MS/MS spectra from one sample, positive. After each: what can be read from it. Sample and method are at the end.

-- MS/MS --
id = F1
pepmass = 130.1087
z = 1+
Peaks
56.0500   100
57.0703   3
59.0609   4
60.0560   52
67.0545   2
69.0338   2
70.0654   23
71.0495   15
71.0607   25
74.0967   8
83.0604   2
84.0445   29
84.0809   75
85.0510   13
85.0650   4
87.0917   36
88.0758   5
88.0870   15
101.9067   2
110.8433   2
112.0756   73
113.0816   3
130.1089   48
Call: C4H12N5+; most likely C4H11N5 as [M+H]+. No structure assigned. Elutes at 10.4 min.

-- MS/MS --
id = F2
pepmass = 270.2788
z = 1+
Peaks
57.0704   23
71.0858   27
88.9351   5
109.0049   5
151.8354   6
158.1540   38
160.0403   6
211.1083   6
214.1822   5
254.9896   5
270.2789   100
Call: Tentative composition C17H36NO+. This scan alone may not settle the call. Elutes at 7.7 min.
Peak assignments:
57.0704 C4H9+
71.0858 C5H11+ (loss of C12H25NO)
158.1540 C9H20NO+ (loss of C8H16)
270.2789 C17H36NO+ (precursor)
Candidates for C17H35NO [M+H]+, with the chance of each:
9% Capsi-amide, CC(=O)NCCCCCCCCCCCCC(C)C
5% N-Methyl hexadecanamide, CCCCCCCCCCCCCCCC(=O)NC
3% 7-methyl-N-octyloctanamide, CCCCCCCCNC(=O)CCCCCC(C)C
83% other

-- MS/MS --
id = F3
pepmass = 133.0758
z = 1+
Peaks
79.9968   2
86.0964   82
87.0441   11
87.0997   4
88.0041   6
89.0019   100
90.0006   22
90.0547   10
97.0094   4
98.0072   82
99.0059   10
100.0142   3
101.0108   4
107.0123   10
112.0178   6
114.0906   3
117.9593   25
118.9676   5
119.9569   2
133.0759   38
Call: Tentative composition C8H9N2+. Another ion of the same compound would help confirm this. Much of the strong signal is not assigned to this ion. Elutes at 9.6 min.

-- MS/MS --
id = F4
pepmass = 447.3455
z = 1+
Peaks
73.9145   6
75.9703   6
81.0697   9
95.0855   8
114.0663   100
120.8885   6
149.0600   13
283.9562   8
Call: Small ions: 95.0855 C7H11+, 81.0697 C6H9+. Formula: undetermined. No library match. Elutes at 5.3 min.

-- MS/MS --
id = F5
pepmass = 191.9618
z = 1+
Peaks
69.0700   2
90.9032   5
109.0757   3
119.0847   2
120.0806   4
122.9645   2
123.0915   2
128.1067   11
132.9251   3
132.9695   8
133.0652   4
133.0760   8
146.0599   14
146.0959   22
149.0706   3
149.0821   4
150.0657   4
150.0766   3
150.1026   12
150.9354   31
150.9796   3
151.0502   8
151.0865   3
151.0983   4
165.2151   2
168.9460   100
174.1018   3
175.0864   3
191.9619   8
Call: Probably not a sample metabolite as such: iron adduct ion, FeC3H7N3OCl+. Elutes at 9.0 min.

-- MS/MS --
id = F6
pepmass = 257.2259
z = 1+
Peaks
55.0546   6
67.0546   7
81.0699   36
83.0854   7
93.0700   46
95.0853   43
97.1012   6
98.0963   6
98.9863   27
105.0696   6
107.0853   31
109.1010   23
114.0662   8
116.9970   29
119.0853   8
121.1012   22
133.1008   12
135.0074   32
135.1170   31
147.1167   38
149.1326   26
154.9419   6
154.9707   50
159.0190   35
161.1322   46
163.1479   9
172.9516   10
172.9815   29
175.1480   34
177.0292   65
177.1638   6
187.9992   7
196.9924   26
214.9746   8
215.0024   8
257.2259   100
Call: Tentative composition C19H29+. Elutes at 5.8 min.
Peak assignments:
55.0546 C4H7+
67.0546 C5H7+ (loss of C14H22)
81.0699 C6H9+ (loss of C13H20)
83.0854 C6H11+ (loss of C13H18)
93.0700 C7H9+ (loss of C12H20)
95.0853 C7H11+ (loss of C12H18)
97.1012 C7H13+ (loss of C12H16)
105.0696 C8H9+ (loss of C11H20)
107.0853 C8H11+ (loss of C11H18)
109.1010 C8H13+ (loss of C11H16)
119.0853 C9H11+ (loss of C10H18)
121.1012 C9H13+ (loss of C10H16)
133.1008 C10H13+ (loss of C9H16)
135.1170 C10H15+ (loss of C9H14)
147.1167 C11H15+ (loss of C8H14)
149.1326 C11H17+ (loss of C8H12)
161.1322 C12H17+ (loss of C7H12)
163.1479 C12H19+ (loss of C7H10)
175.1480 C13H19+ (loss of C6H10)
177.1638 C13H21+ (loss of C6H8)
257.2259 C19H29+ (precursor)
Candidates, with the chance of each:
10% Androstane-3,17-diol, CC12CCC3C(CCC4CC(O)CCC43C)C1CCC2O as [M+H-2H2O]+
9% Androstenol, CC12C=CCC1C1CCC3CC(O)CCC3(C)C1CC2 as [M+H-H2O]+
8% CC12C=CCC1C1CC=C3CCCCC3(C)C1CC2 as [M+H]+
4% CC12CCC3C(CCC4CCC(O)CC43C)C1CCC2O as [M+H-2H2O]+
69% other

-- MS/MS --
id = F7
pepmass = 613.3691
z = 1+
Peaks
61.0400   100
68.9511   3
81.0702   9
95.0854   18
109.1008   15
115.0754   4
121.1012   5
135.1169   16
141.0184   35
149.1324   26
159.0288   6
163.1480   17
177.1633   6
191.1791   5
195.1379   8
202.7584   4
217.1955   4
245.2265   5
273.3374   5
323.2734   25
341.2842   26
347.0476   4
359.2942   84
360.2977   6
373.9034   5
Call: Small ions: 163.1480 C12H19+, 149.1324 C11H17+, 141.0184 C6H5O4+, 135.1169 C10H15+, 121.1012 C9H13+, 109.1008 C8H13+, 95.0854 C7H11+, 81.0702 C6H9+. Formula: undetermined. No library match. Elutes at 5.5 min.

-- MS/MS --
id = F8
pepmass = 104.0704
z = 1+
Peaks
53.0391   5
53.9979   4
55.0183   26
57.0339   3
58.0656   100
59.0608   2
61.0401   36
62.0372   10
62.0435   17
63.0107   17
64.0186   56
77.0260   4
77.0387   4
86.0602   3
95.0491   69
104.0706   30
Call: C4H10NO2+; most likely C4H9NO2 as [M+H]+. No structure assigned. Much of the strong signal is not assigned to this ion. Elutes at 11.6 min.

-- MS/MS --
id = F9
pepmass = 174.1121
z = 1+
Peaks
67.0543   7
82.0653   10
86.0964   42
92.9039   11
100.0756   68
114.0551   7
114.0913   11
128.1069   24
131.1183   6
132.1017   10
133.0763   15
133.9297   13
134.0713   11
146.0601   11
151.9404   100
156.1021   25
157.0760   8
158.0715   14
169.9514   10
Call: C8H16NO3+; most likely C8H15NO3 as [M+H]+. No structure assigned. Elutes at 9.3 min.

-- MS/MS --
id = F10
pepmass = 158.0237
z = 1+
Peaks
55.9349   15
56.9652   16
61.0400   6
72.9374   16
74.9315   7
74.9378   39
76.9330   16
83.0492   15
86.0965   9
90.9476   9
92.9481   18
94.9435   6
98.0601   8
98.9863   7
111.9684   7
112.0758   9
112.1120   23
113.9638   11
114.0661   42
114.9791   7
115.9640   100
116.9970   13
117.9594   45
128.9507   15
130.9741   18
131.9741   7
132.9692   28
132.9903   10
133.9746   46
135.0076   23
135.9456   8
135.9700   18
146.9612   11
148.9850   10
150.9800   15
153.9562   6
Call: Likely inorganic or metal-containing ion. Elutes at 12.0 min.

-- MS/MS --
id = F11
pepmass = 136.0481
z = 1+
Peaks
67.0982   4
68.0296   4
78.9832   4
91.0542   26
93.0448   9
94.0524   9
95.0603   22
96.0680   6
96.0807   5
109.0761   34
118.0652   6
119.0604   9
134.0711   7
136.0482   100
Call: Composition C4H7N3NaO+; not identified further. Another ion of the same compound would help confirm this. Elutes at 11.2 min.

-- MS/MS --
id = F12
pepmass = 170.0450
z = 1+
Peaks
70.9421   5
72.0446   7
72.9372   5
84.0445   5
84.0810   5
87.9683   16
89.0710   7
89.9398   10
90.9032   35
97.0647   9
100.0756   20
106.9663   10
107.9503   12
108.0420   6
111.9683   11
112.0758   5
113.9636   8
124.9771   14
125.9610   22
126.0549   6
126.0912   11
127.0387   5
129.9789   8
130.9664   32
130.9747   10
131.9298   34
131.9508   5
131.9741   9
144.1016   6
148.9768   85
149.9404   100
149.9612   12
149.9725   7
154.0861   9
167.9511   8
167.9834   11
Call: Small ions: 126.0549 C6H8NO2+, 72.0446 C3H6NO+. Formula: undetermined. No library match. Elutes at 12.4 min.

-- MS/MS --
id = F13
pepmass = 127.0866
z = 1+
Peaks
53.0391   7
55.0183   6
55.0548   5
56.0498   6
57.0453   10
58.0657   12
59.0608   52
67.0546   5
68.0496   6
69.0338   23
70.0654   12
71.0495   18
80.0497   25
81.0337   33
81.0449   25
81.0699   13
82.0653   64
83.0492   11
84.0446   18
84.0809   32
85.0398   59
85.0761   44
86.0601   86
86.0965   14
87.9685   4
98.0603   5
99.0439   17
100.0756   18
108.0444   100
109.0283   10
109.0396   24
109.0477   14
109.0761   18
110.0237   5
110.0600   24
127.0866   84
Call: Composition C6H11N2O+; not identified further. Elutes at 7.9 min.
Peak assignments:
53.0391 C4H5+ (loss of C2H6N2O)
55.0183 C3H3O+ (loss of C3H8N2)
55.0548 C4H7+ (loss of C2H4N2O)
56.0498 C3H6N+ (loss of C3H5NO)
57.0453 C2H5N2+ (loss of C4H6O)
58.0657 C3H8N+ (loss of C3H3NO)
59.0608 C2H7N2+ (loss of C4H4O)
67.0546 C5H7+ (loss of CH4N2O)
68.0496 C4H6N+ (loss of C2H5NO)
69.0338 C4H5O+ (loss of C2H6N2)
70.0654 C4H8N+ (loss of C2H3NO)
71.0495 C4H7O+ (loss of C2H4N2)
80.0497 C5H6N+ (loss of CH5NO)
81.0337 C5H5O+ (loss of CH6N2)
81.0449 C4H5N2+ (loss of C2H6O)
82.0653 C5H8N+ (loss of CH3NO)
83.0492 C5H7O+ (loss of CH4N2)
84.0446 C4H6NO+ (loss of C2H5N)
84.0809 C5H10N+ (loss of HNCO)
85.0398 C3H5N2O+ (loss of C3H6)
85.0761 C4H9N2+ (loss of C2H2O)
86.0601 C4H8NO+ (loss of C2H3N)
98.0603 C5H8NO+ (loss of CH3N)
100.0756 C5H10NO+ (loss of HCN)
109.0761 C6H9N2+ (loss of H2O)
110.0600 C6H8NO+ (loss of NH3)
127.0866 C6H11N2O+ (precursor)

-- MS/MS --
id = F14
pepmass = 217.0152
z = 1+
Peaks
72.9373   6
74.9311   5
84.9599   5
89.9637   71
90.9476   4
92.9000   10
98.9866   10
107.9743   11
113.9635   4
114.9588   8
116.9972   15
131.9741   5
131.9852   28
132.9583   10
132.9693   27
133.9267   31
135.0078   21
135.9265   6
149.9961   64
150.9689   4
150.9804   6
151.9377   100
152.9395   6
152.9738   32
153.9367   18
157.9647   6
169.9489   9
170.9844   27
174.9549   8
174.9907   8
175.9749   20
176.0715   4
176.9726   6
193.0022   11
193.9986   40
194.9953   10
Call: Likely inorganic or metal-containing ion. Elutes at 12.0 min.

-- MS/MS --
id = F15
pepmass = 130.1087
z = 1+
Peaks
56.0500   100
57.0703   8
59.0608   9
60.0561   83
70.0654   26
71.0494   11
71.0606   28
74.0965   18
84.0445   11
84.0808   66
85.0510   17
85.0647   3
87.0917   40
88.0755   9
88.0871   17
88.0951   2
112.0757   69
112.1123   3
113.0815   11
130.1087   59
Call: C4H12N5+; most likely C4H11N5 as [M+H]+. No structure assigned. Elutes at 10.9 min.

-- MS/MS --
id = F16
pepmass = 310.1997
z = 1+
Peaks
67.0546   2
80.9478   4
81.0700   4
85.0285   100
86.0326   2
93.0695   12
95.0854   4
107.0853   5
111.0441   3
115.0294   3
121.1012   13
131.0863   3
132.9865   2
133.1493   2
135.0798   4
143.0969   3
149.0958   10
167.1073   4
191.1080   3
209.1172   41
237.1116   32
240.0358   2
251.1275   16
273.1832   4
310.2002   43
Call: Losses from the precursor: C3H9N to 251.1275. Small ions: 121.1012 C9H13+, 93.0695 C7H9+, 85.0285 C4H5O2+. Ranked ion formulas (unconfirmed): C17H28NO4+ (score 0.42, explains 83%). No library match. Elutes at 5.1 min.

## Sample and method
Species: Homo sapiens
Instrument: Q Exactive
Sample: material: urine; method: C18 RP-UHPLC, positive mode, Q Exactive; clinical group: no diabetes, overweight
Title: IIN - Seed Urine Data
Tags: Urine, Diabetes, Human
Repository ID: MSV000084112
